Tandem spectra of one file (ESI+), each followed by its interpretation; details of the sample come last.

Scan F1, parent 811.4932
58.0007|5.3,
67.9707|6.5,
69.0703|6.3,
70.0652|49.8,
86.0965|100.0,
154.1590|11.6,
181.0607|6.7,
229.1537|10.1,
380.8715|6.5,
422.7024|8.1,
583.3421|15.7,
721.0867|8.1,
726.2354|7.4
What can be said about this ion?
Fragments with one fitting formula: 154.1590 C10H20N+, 86.0965 C5H12N+, 70.0652 C4H8N+. Retention time: 281 s.

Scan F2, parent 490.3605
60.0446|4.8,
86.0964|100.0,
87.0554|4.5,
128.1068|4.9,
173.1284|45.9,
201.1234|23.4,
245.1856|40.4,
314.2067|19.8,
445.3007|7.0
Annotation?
Formula candidates: C23H48N5O6+ (score 0.16, explains 100%). Fragments with one fitting formula: 173.1284 C8H17N2O2+, 86.0964 C5H12N+. Retention time: 270 s.

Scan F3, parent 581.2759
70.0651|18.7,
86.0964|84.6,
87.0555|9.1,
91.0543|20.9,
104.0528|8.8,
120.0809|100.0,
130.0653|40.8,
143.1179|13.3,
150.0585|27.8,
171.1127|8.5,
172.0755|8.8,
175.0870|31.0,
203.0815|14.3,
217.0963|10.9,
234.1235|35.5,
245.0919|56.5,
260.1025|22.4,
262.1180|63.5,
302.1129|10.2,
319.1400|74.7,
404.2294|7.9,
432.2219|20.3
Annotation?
Best ion formula, uncertain: C26H41N6O7S+. (p = 0.68). Retention time: 267 s.
Chance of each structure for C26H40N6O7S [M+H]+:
CCC(C)C(NC(=O)CNC(=O)C(Cc1ccccc1)NC(=O)C(N)CC(N)=O)C(=O)NC(CCSC)C(=O)O (in silico): 10%
something else: 90%

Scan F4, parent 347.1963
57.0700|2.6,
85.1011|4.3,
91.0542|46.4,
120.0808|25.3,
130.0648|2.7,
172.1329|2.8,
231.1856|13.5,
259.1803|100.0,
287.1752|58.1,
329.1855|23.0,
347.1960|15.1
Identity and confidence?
Tentatively CCC(CC)CN1C(=O)C(Cc2ccccc2)NC(=O)C1CC(=O)O or a related isomer (C19H26N2O4, [M+H]+). (p = 0.51). Retention time: 324 s.
Chance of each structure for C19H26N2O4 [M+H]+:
CCC(CC)CN1C(=O)C(Cc2ccccc2)NC(=O)C1CC(=O)O: 13%
CCCCCCN1C(=O)C(Cc2ccccc2)NC(=O)C1CC(=O)O (in silico): 9%
something else: 78%

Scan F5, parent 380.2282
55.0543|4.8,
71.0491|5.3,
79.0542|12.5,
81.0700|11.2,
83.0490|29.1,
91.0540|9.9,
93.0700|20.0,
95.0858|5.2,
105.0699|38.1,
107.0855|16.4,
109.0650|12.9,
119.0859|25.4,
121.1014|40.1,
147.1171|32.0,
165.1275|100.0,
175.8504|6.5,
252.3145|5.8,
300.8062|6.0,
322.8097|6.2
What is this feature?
Best ion formula, uncertain: C17H34NO8+. (p = 0.76). Retention time: 286 s.

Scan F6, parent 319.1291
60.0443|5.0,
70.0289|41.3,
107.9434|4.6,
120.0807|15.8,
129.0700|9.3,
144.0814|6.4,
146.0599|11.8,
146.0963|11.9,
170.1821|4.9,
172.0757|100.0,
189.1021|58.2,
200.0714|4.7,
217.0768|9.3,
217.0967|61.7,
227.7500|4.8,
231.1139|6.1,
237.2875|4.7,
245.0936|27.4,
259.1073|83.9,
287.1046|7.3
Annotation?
Ion C16H19N2O5+, likely [M+H]+ of C16H18N2O5; structure open. (p = 0.89). Retention time: 299 s.
Chance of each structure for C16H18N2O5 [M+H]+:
COC(=O)C(Cc1ccccc1)N1C(=O)CC(NC(C)=O)C1=O (in silico): 17%
COC(=O)CC1C(=O)NC(Cc2ccccc2)C(=O)N1C(C)=O: 6%
something else: 77%

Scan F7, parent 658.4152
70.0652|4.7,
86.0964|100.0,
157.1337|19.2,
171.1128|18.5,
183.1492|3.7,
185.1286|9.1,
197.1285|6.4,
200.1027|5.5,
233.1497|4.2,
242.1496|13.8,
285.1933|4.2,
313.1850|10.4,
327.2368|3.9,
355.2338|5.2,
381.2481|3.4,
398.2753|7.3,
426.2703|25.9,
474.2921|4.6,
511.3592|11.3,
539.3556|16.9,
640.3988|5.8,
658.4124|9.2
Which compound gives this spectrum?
Fragments with one fitting formula: 171.1128 C8H15N2O2+, 157.1337 C8H17N2O+, 86.0964 C5H12N+. Retention time: 268 s.

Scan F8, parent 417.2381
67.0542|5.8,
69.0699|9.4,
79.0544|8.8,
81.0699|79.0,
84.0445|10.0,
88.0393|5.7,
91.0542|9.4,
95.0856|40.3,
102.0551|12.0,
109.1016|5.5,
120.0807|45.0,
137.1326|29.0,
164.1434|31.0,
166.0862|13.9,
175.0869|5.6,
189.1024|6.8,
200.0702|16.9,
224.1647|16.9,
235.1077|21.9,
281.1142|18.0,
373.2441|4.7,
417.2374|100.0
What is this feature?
Best ion formula, uncertain: C23H33N2O5+. (p = 0.54). Retention time: 323 s.

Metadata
Organism or sample type: Homo sapiens
Instrument: Q Exactive
Treatment: after Trikafta
Clinical group: cystic fibrosis
Title: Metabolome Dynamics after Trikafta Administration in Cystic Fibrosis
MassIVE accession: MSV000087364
